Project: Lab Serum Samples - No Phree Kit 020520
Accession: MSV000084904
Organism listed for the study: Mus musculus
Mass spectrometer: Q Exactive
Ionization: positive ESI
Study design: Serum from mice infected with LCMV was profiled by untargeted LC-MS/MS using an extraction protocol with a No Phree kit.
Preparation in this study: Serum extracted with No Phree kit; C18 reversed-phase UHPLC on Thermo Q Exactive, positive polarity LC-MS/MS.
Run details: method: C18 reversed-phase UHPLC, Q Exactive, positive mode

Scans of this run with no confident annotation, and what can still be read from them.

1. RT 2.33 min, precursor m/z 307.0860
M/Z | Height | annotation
65.0393 | 3 | C5H5+
93.0341 | 5 | C6H5O+
108.0447 | 2 | C6H6NO+
120.0450 | 8 | C7H6NO+ (piece *c1ccc(NC=O)cc1)
122.0715 | 3 | C6H8N3+ (piece *Nc1nc(C)cc(C)n1)
123.0792 | 11 | C6H9N3+•
124.0873 | 32 | C6H10N3+ (piece *Nc1nc(C)cc(C)n1)
136.0396 | 9 | C7H6NO2+
138.0550 | 1 | 
148.0505 | 9 | C7H6N3O+
162.8047 | 2 | 
184.0065 | 20 | C7H6NO3S+ (piece *S(=O)(=O)c1ccc(NC=O)cc1)
204.0441 | 36 | C6H10N3O3S+
241.1083 | 15 | C13H13N4O+ (loss of H2O2S)
270.7593 | 2 | 
307.0860 | 100 | C13H15N4O3S+ precursor
What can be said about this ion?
Likely Cc1cc(C)nc(NS(=O)(=O)c2ccc(NC=O)cc2)n1 (C13H14N4O3S, [M+H]+). Likely class: Benzene and substituted derivatives. Estimated probability 0.73.
Possible structures for C13H14N4O3S [M+H]+ (probability): Cc1cc(C)nc(NS(=O)(=O)c2ccc(NC=O)cc2)n1 73%; not listed 27%

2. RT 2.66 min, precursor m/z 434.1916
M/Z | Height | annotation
86.0971 | 16 | C5H12N+
104.1075 | 100 | C5H14NO+
109.1013 | 4 | C8H13+
146.9819 | 17 | C2H5NaO4P+
229.1432 | 5 | 
251.1253 | 15 | C12H20NaO4+
331.0920 | 3 | 
375.1182 | 58 | C14H25NaO8P+ (loss of C3H9N)
434.1913 | 10 | C17H34NNaO8P+ precursor
Which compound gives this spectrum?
A weak lead: LPC 9:1;O, C17H34NO8P, [M+Na]+. Estimated probability 0.51.

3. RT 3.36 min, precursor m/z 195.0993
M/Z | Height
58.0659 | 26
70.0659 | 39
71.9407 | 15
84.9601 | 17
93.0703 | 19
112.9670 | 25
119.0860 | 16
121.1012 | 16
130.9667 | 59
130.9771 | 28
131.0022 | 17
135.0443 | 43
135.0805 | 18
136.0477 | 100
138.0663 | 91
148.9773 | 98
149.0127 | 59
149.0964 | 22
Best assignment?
By mass alone: 138.0663 C6H8N3O+. No confident formula. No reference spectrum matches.

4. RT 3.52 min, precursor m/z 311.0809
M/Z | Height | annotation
68.0502 | 5 | C4H6N+
92.0500 | 15 | C6H6N+ (piece *c1ccc(N)cc1)
108.0448 | 43 | C6H6NO+
110.0604 | 3 | 
127.0504 | 3 | 
154.0611 | 4 | C6H8N3O2+ (piece *Nc1cc(OC)nc(OC)n1)
155.0689 | 6 | 
156.0114 | 73 | C6H6NO2S+ (piece *S(=O)(=O)c1ccc(N)cc1)
156.0768 | 95 | C6H10N3O2+ (piece *Nc1cc(OC)nc(OC)n1)
173.0584 | 4 | 
218.0229 | 12 | C6H8N3O4S+ (piece *S(=O)(=O)Nc1cc(OC)nc(OC)n1)
230.0795 | 3 | 
236.0333 | 4 | 
245.1032 | 20 | C12H13N4O2+ (loss of H2O2S)
311.0807 | 100 | C12H15N4O4S+ precursor
Best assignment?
Likely Sulfadimethoxine, COc1cc(NS(=O)(=O)c2ccc(N)cc2)nc(OC)n1 (C12H14N4O4S, [M+H]+). Likely class: Benzene and substituted derivatives. Estimated probability 0.79.
Possible structures for C12H14N4O4S [M+H]+ (probability): Sulfadimethoxine, COc1cc(NS(=O)(=O)c2ccc(N)cc2)nc(OC)n1 79%; sulphamoprine, COc1cc(OC)nc(NS(=O)(=O)c2ccc(N)cc2)n1 9%; Sulfadoxine, COc1ncnc(NS(=O)(=O)c2ccc(N)cc2)c1OC 5%; not listed 7%

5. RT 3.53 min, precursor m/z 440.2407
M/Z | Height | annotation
60.0816 | 6 | C3H10N+
86.0971 | 19 | C5H12N+
95.0858 | 2 | 
104.1074 | 91 | C5H14NO+
125.0005 | 6 | C2H6O4P+
184.0735 | 100 | C5H15NO4P+
257.1747 | 2 | 
422.2318 | 7 | C19H37NO7P+ (loss of H2O)
440.2405 | 17 | C19H39NO8P+ precursor
Which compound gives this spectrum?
A weak lead: PC 11:0, C19H38NO8P, [M+H]+. Estimated probability 0.95.

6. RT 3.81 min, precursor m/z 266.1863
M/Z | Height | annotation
220.1808 | 15 | C13H22N3+ (loss of CH2O2)
248.1759 | 75 | C14H22N3O+ (loss of H2O)
266.1865 | 100 | C14H24N3O2+ precursor
What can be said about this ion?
Likely formula C14H23N3O2 ([M+H]+, ion C14H24N3O2+). Estimated probability 0.88.

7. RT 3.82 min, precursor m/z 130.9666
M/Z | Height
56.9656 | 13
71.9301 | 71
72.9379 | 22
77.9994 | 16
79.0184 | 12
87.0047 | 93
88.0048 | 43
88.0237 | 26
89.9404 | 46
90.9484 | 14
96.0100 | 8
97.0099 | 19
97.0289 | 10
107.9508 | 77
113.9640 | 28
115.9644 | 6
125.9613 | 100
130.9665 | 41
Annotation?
Probably not a sample metabolite as such: iron adduct ion, FeC2H5NO2+. Estimated probability 0.97.

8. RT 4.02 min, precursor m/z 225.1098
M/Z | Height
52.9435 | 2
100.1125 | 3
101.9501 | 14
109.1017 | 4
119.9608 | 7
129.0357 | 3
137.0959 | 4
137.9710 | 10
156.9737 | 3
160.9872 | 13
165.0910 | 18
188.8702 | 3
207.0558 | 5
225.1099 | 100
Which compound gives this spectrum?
By mass alone: 109.1017 C8H13+. No confident formula. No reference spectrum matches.

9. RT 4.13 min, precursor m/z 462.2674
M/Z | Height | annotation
105.0704 | 11 | C8H9+
107.0859 | 16 | C8H11+
126.0222 | 100 | C2H8NO3S+
145.1014 | 13 | C11H13+
157.1010 | 14 | C12H13+
159.1168 | 19 | C12H15+
185.1325 | 15 | C14H17+
199.1483 | 24 | C15H19+
208.0638 | 30 | C7H14NO4S+
209.1327 | 44 | C16H17+
211.1478 | 13 | 
213.1637 | 23 | C16H21+
225.1639 | 11 | C17H21+
227.1433 | 35 | C16H19O+
227.1783 | 16 | 
319.2420 | 51 | 
337.2524 | 77 | 
462.2674 | 71 | C26H40NO4S+ precursor
Identity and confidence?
Ion formula probably C26H40NO4S+. Estimated probability 0.64.

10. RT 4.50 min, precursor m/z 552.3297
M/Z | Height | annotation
60.0816 | 5 | C3H10N+
86.0971 | 19 | C5H12N+
104.1075 | 67 | C5H14NO+
124.9999 | 6 | C2H6O4P+
184.0735 | 100 | C5H15NO4P+
534.3177 | 5 | 
552.3303 | 3 | C26H51NO9P+ precursor
What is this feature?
A weak lead: LPC 18:2;O2, C26H50NO9P, [M+H]+. Estimated probability 0.91.

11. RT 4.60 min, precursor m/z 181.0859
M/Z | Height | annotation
56.9656 | 3 | 
57.9356 | 4 | 
74.0972 | 3 | 
98.9618 | 4 | 
107.0860 | 2 | 
116.9722 | 55 | 
135.0806 | 100 | C9H11O+ (loss of CH2O2)
139.0752 | 3 | 
139.9880 | 15 | 
140.0684 | 15 | 
148.9622 | 4 | 
181.0860 | 27 | C10H13O3+ precursor
Which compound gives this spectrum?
Likely formula C10H12O3 ([M+H]+, ion C10H13O3+). Estimated probability 0.84.

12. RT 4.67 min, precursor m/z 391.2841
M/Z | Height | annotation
81.0705 | 13 | C6H9+
95.0862 | 10 | C7H11+
105.0703 | 22 | C8H9+
107.0859 | 12 | C8H11+
131.0858 | 10 | C10H11+
133.1012 | 20 | C10H13+
135.1172 | 10 | C10H15+
145.1013 | 15 | C11H13+
147.1168 | 12 | C11H15+
149.0234 | 48 | C8H5O3+
159.1169 | 53 | C12H15+
161.1325 | 14 | C12H17+
173.1323 | 13 | C13H17+
199.1482 | 14 | C15H19+
213.1638 | 12 | C16H21+
337.2519 | 24 | 
355.2632 | 100 | 
373.2738 | 40 | 
Annotation?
Likely formula C24H38O4 ([M+H]+, ion C24H39O4+). Likely class: Steroids and steroid derivatives. Estimated probability 0.80.
Possible structures for C24H38O4 [M+H]+ (probability): CC(CCC(=O)O)C1CCC2C3CC(=O)C4CC(O)CCC4(C)C3CCC12C 9%; 3beta,7beta-Dihydroxychol-5-en-24-oic Acid, CC(CCC(=O)O)C1CCC2C3C(O)C=C4CC(O)CCC4(C)C3CCC12C 5%; not listed 86%

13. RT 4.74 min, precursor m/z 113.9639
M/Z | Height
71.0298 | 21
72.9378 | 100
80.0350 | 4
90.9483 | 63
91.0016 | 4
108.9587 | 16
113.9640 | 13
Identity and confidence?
Probably not a sample metabolite as such: iron adduct ion, FeC2H4NO+. Estimated probability 0.97.

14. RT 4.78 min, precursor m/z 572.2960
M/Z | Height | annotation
86.0971 | 23 | C5H12N+
104.1075 | 100 | C5H14NO+
146.9819 | 17 | C2H5NaO4P+
176.9929 | 2 | 
389.2295 | 24 | 
513.2225 | 35 | 
572.2973 | 7 | C26H48NNaO9P+ precursor
Which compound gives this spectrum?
Ion formula probably C26H48NNaO9P+. Estimated probability 0.56.

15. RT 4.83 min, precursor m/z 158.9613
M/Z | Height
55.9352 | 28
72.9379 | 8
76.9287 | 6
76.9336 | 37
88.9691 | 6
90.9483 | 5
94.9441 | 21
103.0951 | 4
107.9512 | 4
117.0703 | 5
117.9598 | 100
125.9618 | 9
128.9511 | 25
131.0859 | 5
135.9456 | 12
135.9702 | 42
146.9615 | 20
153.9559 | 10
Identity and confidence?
Reads as inorganic or metal-containing ion. Estimated probability 0.80.

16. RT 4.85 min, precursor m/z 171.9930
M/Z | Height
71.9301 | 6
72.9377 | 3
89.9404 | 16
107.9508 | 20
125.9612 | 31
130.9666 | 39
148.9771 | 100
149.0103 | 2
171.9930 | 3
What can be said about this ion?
Reads as inorganic or metal-containing ion. Estimated probability 0.80.

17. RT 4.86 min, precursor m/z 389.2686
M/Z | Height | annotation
81.0705 | 23 | C6H9+
95.0860 | 27 | C7H11+
105.0703 | 16 | C8H9+
107.0860 | 17 | C8H11+
121.1015 | 15 | C9H13+
131.0858 | 14 | C10H11+
133.1012 | 16 | C10H13+
135.1170 | 17 | C10H15+
145.1013 | 18 | C11H13+
147.1170 | 21 | C11H15+
157.1013 | 32 | C12H13+
159.1168 | 29 | C12H15+
171.1171 | 15 | C13H15+
177.1278 | 13 | C12H17O+
197.1325 | 13 | C15H17+
335.2367 | 40 | 
353.2474 | 100 | 
371.2583 | 30 | 
Best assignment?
The ion is C24H37O4+. Likely class: Steroids and steroid derivatives. Estimated probability 1.00.

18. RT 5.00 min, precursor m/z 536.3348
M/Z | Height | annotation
60.0816 | 5 | C3H10N+
86.0971 | 20 | C5H12N+
104.1074 | 66 | C5H14NO+
125.0003 | 5 | C2H6O4P+
184.0734 | 100 | C5H15NO4P+
500.3125 | 4 | 
518.3250 | 15 | C26H49NO7P+ (loss of H2O)
What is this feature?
A weak lead: LPC 18:2;O, C26H50NO8P, [M+H]+. Estimated probability 0.95.

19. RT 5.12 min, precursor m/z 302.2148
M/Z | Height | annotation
67.0550 | 19 | C5H7+
69.0706 | 18 | C5H9+
81.0706 | 43 | C6H9+
83.0861 | 19 | C6H11+
95.0861 | 53 | C7H11+
97.1016 | 12 | C7H13+
107.0860 | 14 | C8H11+
109.1016 | 46 | C8H13+
119.0858 | 13 | C9H11+
123.1172 | 18 | C9H15+
133.1012 | 23 | C10H13+
137.0963 | 9 | C9H13O+
147.1167 | 15 | C11H15+
163.1483 | 10 | C12H19+
165.1639 | 100 | C12H21+
189.1639 | 65 | C14H21+
207.1745 | 31 | C14H23O+ (loss of C2H9NOS)
285.1876 | 11 | 
Annotation?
Ion formula probably C16H32NO2S+. Estimated probability 0.81.

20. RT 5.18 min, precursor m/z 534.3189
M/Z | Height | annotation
60.0816 | 8 | C3H10N+
86.0970 | 21 | C5H12N+
104.1074 | 100 | C5H14NO+
124.9998 | 8 | C2H6O4P+
184.0735 | 99 | C5H15NO4P+
516.3082 | 3 | 
534.3204 | 15 | C26H49NO8P+ precursor
What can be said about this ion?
Probably PC 18:2, C26H48NO8P, as [M+H]+. Estimated probability 0.88.

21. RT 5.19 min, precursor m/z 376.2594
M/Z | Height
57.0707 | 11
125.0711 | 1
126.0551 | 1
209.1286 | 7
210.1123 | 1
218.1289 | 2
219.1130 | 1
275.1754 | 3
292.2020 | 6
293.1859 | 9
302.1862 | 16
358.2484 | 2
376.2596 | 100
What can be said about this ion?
The ion is C21H34N3O3+.

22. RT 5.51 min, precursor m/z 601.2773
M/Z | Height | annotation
81.0705 | 12 | C6H9+
93.0704 | 14 | C7H9+
95.0861 | 13 | C7H11+
98.9847 | 44 | H4O4P+
119.0857 | 14 | C9H11+
131.0856 | 19 | C10H11+
133.1013 | 12 | C10H13+
145.1013 | 26 | C11H13+
155.0105 | 100 | C3H8O5P+
159.1166 | 21 | C12H15+
173.1329 | 15 | C13H17+
185.1326 | 13 | C14H17+
187.1486 | 20 | C14H19+
201.1639 | 23 | C15H21+
243.2110 | 13 | C18H27+
267.2108 | 63 | C20H27+
285.2214 | 53 | C20H29O+
359.2576 | 22 | 
What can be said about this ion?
Ion formula probably C29H46O11P+. Estimated probability 0.68.

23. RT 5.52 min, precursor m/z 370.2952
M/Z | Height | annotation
60.0816 | 10 | C3H10N+
85.0290 | 100 | C4H5O2+
135.1172 | 2 | 
144.1021 | 2 | 
311.2214 | 5 | 
370.2953 | 44 | C21H40NO4+ precursor
What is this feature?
Likely formula C21H40NO4 ([M]+, ion C21H40NO4+). Likely class: Fatty Acyls. Estimated probability 0.89.

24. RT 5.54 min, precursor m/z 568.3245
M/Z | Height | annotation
58.0660 | 7 | C3H8N+
59.0738 | 13 | 
60.0816 | 4 | C3H10N+
86.0971 | 13 | C5H12N+
104.1074 | 70 | C5H14NO+
124.9998 | 5 | C2H6O4P+
184.0735 | 100 | C5H15NO4P+
222.0888 | 4 | 
239.0925 | 2 | 
256.0947 | 4 | 
312.1208 | 11 | C11H23NO7P+
326.1352 | 2 | 
368.1817 | 5 | 
423.2377 | 7 | 
455.2278 | 3 | 
Which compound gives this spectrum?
A weak lead: PC 18:1;O2, C26H50NO10P, [M+H]+. Estimated probability 0.66.

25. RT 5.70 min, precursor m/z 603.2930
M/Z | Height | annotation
81.0704 | 18 | C6H9+
91.0549 | 14 | C7H7+
93.0704 | 14 | C7H9+
95.0861 | 14 | C7H11+
98.9848 | 37 | H4O4P+
105.0702 | 17 | C8H9+
119.0860 | 18 | C9H11+
121.1013 | 21 | C9H13+
133.1014 | 22 | C10H13+
155.0105 | 100 | C3H8O5P+
171.1172 | 16 | C13H15+
175.1485 | 15 | C13H19+
185.1331 | 17 | C14H17+
189.1643 | 17 | C14H21+
203.1797 | 18 | C15H23+
269.2264 | 65 | C20H29+
287.2371 | 75 | C20H31O+
361.2745 | 33 | C23H37O3+
Best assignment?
Ion formula probably C29H48O11P+. Estimated probability 0.69.
